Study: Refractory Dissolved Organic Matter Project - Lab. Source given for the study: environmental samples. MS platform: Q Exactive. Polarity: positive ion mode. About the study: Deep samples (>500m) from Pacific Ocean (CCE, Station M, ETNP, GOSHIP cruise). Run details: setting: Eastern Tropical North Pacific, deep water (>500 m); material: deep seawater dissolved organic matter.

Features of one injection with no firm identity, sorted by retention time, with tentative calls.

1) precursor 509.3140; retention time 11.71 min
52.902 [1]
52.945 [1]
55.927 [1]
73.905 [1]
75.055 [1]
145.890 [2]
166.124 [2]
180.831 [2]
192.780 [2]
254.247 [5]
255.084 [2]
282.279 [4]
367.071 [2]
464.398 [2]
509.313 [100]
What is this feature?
Ion formula C30H47NaO3P+; adduct and structure open. This ion alone may not settle the call.

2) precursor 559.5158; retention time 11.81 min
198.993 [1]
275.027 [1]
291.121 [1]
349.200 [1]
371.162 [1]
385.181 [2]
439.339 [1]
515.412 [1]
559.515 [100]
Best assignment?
Ion formula C34H68N2NaO2+; adduct and structure open. This ion alone may not settle the call.

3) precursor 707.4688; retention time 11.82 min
51.082 [3]
52.936 [3]
58.997 [4]
75.894 [4]
105.968 [4]
108.127 [4]
121.911 [4]
125.095 [7] (C8H13O+)
134.900 [3]
138.108 [3]
169.212 [3]
194.824 [3]
211.093 [21] (C9H16NaO4+)
225.108 [43] (C10H18NaO4+)
227.126 [12] (C12H19O4+)
334.378 [3]
343.776 [4]
354.965 [4]
427.318 [3] (C26H44NaO3+)
449.867 [4]
451.229 [55] (C22H36NaO8+)
479.198 [3]
482.795 [4]
483.365 [8]
497.385 [12]
505.349 [54]
507.244 [3]
519.363 [56] (C29H52NaO6+)
707.467 [100] (C38H68NaO10+ precursor)
Which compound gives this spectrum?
Ion formula probably C38H68NaO10+.
